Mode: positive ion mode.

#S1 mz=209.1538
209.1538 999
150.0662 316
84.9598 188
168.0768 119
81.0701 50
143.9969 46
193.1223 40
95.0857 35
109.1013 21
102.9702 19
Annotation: The ion is C13H21O2+. This scan alone may not settle the call. Observed at 215 s.

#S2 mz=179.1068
179.1067 999 C11H15O2+ (precursor)
57.0340 800 C3H5O+
73.0287 441 C3H5O2+
56.9652 285
151.0757 261 C9H11O2+ (C2H4 lost)
119.0492 183 C8H7O+ (C3H8O lost)
97.9913 130
116.0022 121
155.9743 54
58.0657 50
Annotation: Ion C11H15O2+, likely [M+H]+ of C11H14O2; structure open. Observed at 216 s.
Candidates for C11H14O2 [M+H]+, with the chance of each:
- 0.10 1-(4-ethoxyphenyl)propan-1-one, CCOc1ccc(C(=O)CC)cc1
- 0.90 none of these

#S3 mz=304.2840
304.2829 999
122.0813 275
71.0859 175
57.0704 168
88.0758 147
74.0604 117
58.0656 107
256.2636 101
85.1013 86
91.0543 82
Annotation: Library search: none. Candidate ion formulas, none certain: C17H38NO3+ 0.59. Assuming C17H38NO3+: peaks explained: 256.2636 C16H34NO+, 91.0543 C7H7+, 85.1013 C6H13+, 71.0859 C5H11+, 57.0704 C4H9+. Observed at 216 s.

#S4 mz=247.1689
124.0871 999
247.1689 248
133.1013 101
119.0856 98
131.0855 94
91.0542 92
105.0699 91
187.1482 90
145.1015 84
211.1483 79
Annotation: Tentative composition C16H23O2+. Observed at 218 s.

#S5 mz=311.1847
209.1175 999 C12H17O3+
237.1124 747 C13H17O4+ (C4H10O lost)
255.1223 188 C13H19O5+ (C4H8 lost)
57.0704 159 C4H9+
153.0550 101 C8H9O3+
210.1210 82
111.0442 68 C6H7O2+
181.0496 59 C9H9O4+
311.1848 56 C17H27O5+ (precursor)
293.1744 48 C17H25O4+ (H2O lost)
Annotation: Ion C17H27O5+, likely [M+H]+ of C17H26O5; structure open. Observed at 218 s.

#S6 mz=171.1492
171.1494 999 C9H19N2O+ (precursor)
100.1121 897 C6H14N+ (C3H5NO lost)
89.0711 689 C3H9N2O+ (C6H10 lost)
72.0447 490 C3H6NO+ (C6H13N lost)
148.9771 389
142.1468 317
88.9527 246
130.0615 206
130.9667 160
83.0858 154 C6H11+ (C3H8N2O lost)
Annotation: Ion C9H19N2O+, likely [M+H]+ of C9H18N2O; structure open. Observed at 218 s.
Candidates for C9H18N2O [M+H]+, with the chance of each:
- 0.33 3-Cyclohexyl-1,1-dimethylurea, CN(C)C(=O)NC1CCCCC1
- 0.04 1-Cyclohexyl-3-ethylurea, CCNC(=O)NC1CCCCC1
- 0.63 none of these

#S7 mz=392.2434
149.0234 999 C8H5O3+
150.0271 155
71.0859 143 C5H11+
329.1760 141 C20H25O4+ (C2H9NO lost)
57.0705 110 C4H9+
167.0343 100 C8H7O4+
205.0867 49 C12H13O3+
Annotation: The ion is C22H34NO5+. This scan alone may not settle the call. Observed at 219 s.

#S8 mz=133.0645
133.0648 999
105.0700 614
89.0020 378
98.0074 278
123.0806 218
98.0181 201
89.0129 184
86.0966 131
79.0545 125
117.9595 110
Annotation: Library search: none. Formula: undetermined. Precursor loses CO to 105.0700. Small ions: 105.0700 C8H9+, 86.0966 C5H12N+, 79.0545 C6H7+. Possible markers: 86.0966 (leucine or isoleucine immonium). Observed at 220 s.

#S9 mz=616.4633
59.0496 999 C3H7O+
117.0911 357 C6H13O2+
175.1331 140 C9H19O3+
57.0340 74 C3H5O+
233.1744 48 C12H25O4+
115.0756 40 C6H11O2+
Annotation: Likely PPG (10), CC(O)COC(C)COC(C)COC(C)COC(C)COC(C)COC(C)COC(C)COC(C)COC(C)CO (C30H62O11, [M+NH4]+). Observed at 220 s.
Candidates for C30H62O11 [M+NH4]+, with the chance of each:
- 0.81 PPG (10), CC(O)COC(C)COC(C)COC(C)COC(C)COC(C)COC(C)COC(C)COC(C)COC(C)CO
- 0.06 CC(O)COC(C)COC(C)COC(C)COC(C)COCC(C)OCC(C)OCC(C)OCC(C)OCC(C)O
- 0.13 none of these

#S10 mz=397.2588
267.1225 999 C14H19O5+
149.0594 343 C9H9O2+
285.1333 343 C14H21O6+
119.0857 337 C9H11+
107.0490 275 C7H7O+
323.1866 201 C18H27O5+ (C4H10O lost)
163.1124 149 C11H15O+
101.0602 135 C5H9O2+
80.9483 81
83.0494 78 C5H7O+
Annotation: [M+H]+ of C22H36O6; best candidate, uncertain: CC(C)(C)c1cc(CCC(=O)OCC(CO)(CO)CO)cc(C(C)(C)C)c1O. Observed at 222 s.
Candidates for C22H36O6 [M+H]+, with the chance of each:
- 0.70 CC(C)(C)c1cc(CCC(=O)OCC(CO)(CO)CO)cc(C(C)(C)C)c1O
- 0.03 CC(C)(C)c1cc(CCC(=O)C(O)C(CO)(CO)CO)cc(C(C)(C)C)c1O
- 0.27 none of these

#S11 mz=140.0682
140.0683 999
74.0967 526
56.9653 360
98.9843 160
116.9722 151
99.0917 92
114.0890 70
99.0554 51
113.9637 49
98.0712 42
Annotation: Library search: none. Formula: undetermined. Small ions: 99.0554 C4H7N2O+, 98.0712 C4H8N3+. Observed at 224 s.

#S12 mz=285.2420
95.0856 999 C7H11+
69.0702 982 C5H9+
81.0701 839 C6H9+
97.1012 837 C7H13+
83.0857 829 C6H11+
217.1956 657 C16H25+ (CH8O3 lost)
135.1168 626 C10H15+
235.2050 553 C16H27O+ (CH6O2 lost)
109.1012 535 C8H13+
121.1012 495 C9H13+
Annotation: The ion is C17H33O3+. Observed at 224 s.

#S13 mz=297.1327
133.0649 999 C9H9O+
279.1955 218
137.0962 146 C9H13O+
261.1848 105
233.1903 65
71.0495 57 C4H7O+
181.1586 53 C12H21O+
81.0701 46 C6H9+
134.0682 44
95.0856 43 C7H11+
Annotation: Tentative composition C15H21O6+. Observed at 225 s.

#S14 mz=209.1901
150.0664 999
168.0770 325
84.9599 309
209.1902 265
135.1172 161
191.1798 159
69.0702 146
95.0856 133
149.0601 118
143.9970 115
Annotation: The ion is C14H25O+. Some main peaks are unassigned, so the spectrum may be mixed. Observed at 227 s.

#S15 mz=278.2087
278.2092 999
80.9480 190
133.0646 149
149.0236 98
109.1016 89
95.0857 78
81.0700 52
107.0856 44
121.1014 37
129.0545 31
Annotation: Tentative composition C15H29NNaO2+. This ion alone may not settle the call. Observed at 229 s.

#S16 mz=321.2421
303.2312 999 C20H31O2+ (H2O lost)
275.2364 245 C19H31O+ (CH2O2 lost)
321.2397 126 C20H33O3+ (precursor)
304.2356 100
163.1122 98 C11H15O+
191.1434 88 C13H19O+
135.1173 80 C10H15+
133.1014 76 C10H13+
93.0699 69 C7H9+
107.0855 68 C8H11+
Annotation: [M+H]+ of C20H32O3; a weak lead is 12,15-Epoxy-13,14-dimethyloctadeca-12,14,16-trienoic acid, CC=Cc1oc(CCCCCCCCCCC(=O)O)c(C)c1C or something close to it. Observed at 229 s.
Candidates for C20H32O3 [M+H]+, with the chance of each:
- 0.55 12,15-Epoxy-13,14-dimethyloctadeca-12,14,16-trienoic acid, CC=Cc1oc(CCCCCCCCCCC(=O)O)c(C)c1C
- 0.06 6-Oxocativic acid, CC1=CC(=O)C2C(C)(C)CCCC2(C)C1CCC(C)CC(=O)O
- 0.39 none of these

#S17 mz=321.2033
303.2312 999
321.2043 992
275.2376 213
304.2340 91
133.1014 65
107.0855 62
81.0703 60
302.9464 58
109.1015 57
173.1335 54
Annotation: Tentative composition C17H30NaO4+. This ion alone may not settle the call. Some main peaks are unassigned, so the spectrum may be mixed. Observed at 230 s.

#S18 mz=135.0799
107.0857 999 C8H11+ (CO lost)
135.0807 113 C9H11O+ (precursor)
91.0543 104 C7H7+ (C2H4O lost)
105.0700 93 C8H9+ (CH2O lost)
109.0650 70 C7H9O+ (C2H2 lost)
108.0890 68
Annotation: Ion C9H11O+, likely [M+H]+ of C9H10O; structure open. Likely class: Benzene and substituted derivatives. Observed at 231 s.
Candidates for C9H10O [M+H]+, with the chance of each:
- 0.15 3,4-Dimethylbenzaldehyde, Cc1ccc(C=O)cc1C
- 0.07 2,4-Dimethylbenzaldehyde, Cc1ccc(C=O)c(C)c1
- 0.04 3,5-Dimethylbenzaldehyde, Cc1cc(C)cc(C=O)c1
- 0.74 none of these

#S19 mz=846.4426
119.0857 999 C9H11+
135.0806 296 C9H11O+
415.2120 141 C24H31O6+
281.1381 50 C15H21O5+
107.0856 43 C8H11+
120.0890 42
69.0339 38
Annotation: Tentative composition C48H64NO12+. This ion alone may not settle the call. Observed at 232 s.

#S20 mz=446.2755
119.0857 999 C9H11+
135.0804 231 C9H11O+
133.0649 138 C9H9O+
97.0284 54 C5H5O2+
69.0338 45 C4H5O+
446.2763 43 C22H40NO8+ (precursor)
415.2120 40
147.8862 38
345.2637 35
72.0159 35
Annotation: Tentative composition C22H40NO8+. This ion alone may not settle the call. Observed at 235 s.

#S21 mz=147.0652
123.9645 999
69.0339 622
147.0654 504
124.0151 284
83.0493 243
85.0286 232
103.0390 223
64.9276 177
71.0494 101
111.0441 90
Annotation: The ion is C6H11O4+. Observed at 235 s.

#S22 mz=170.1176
89.0711 999
100.1121 899 C6H14N+ (C3H2O2 lost)
72.0448 770 C3H6NO+ (C6H10O lost)
55.0548 477 C4H7+
142.1466 325
88.9528 292
107.0855 289 C8H11+ (CH5NO2 lost)
128.9509 279
83.0858 245 C6H11+ (C3H5NO2 lost)
125.1074 124
Annotation: Ion C9H16NO2+, likely [M+H]+ of C9H15NO2; structure open. Observed at 236 s.

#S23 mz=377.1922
84.0446 999
125.0962 664 C8H13O+
123.1170 619 C9H15+
115.0391 366 C5H7O3+
56.0500 355
170.1178 347
86.0603 331
122.1092 309
55.0547 306 C4H7+
83.0493 288 C5H7O+
Annotation: Tentative composition C19H30NaO6+. This scan alone may not settle the call. Observed at 236 s.

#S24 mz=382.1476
213.0374 999 C7H10NaO6+
335.1470 277
382.1469 166 C16H25NNaO8+ (precursor)
59.0497 143 C3H7O+
123.1172 67 C9H15+
81.0700 66 C6H9+
80.9480 40
347.2572 36
145.1013 33
Annotation: Tentative composition C16H25NNaO8+. Observed at 237 s.

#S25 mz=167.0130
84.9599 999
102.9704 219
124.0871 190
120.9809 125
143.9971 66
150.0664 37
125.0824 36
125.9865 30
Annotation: Reads as calcium adduct ion (CaC5H7N2O2+). Observed at 239 s.

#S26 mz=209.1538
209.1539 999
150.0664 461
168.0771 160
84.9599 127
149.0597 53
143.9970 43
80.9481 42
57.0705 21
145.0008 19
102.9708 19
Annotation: The ion is C13H21O2+. This scan alone may not settle the call. Observed at 240 s.

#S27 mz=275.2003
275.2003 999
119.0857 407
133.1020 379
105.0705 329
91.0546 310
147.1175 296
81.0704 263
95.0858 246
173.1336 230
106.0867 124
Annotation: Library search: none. Formula: undetermined. Small ions: 147.1175 C11H15+, 133.1020 C10H13+, 119.0857 C9H11+, 105.0705 C8H9+, 95.0858 C7H11+, 91.0546 C7H7+, 81.0704 C6H9+. Possible markers: 91.0546 (benzyl or tropylium). Observed at 241 s.

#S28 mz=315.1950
149.0599 999 C9H9O2+
105.0336 185 C7H5O+
297.1846 159 C20H25O2+ (H2O lost)
315.1945 147 C20H27O3+ (precursor)
150.0636 58
255.1750 30
Annotation: Tentative composition C20H27O3+. This scan alone may not settle the call. Observed at 241 s.

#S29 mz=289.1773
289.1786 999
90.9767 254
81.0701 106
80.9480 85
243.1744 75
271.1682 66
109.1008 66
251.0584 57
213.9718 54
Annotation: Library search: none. Formula: undetermined. Small ions: 109.1008 C8H13+, 81.0701 C6H9+. Observed at 243 s.

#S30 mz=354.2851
103.0754 999 C5H11O2+
308.9003 381
73.0288 211 C3H5O2+
59.0498 121 C3H7O+
89.0599 94 C4H9O2+
87.0443 79 C4H7O2+
95.0856 78 C7H11+
157.1298 75
331.9160 66
81.0696 57 C6H9+
Annotation: Ion C17H40NO6+, likely [M+NH4]+ of C17H36O6; structure open. Likely class: Organooxygen compounds. Observed at 243 s.
Candidates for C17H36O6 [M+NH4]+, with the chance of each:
- 0.15 CCCCCCOCCOCCOCCOCCOCCOC
- 0.85 none of these

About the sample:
Source given for the study: environmental samples
Acquired on: Q Exactive
Study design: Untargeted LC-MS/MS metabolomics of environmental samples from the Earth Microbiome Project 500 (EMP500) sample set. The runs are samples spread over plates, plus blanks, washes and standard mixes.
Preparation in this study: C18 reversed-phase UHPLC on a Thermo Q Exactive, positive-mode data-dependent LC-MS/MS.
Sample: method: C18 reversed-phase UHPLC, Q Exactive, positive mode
Data set: EMP 500 Metabolomics
Keywords: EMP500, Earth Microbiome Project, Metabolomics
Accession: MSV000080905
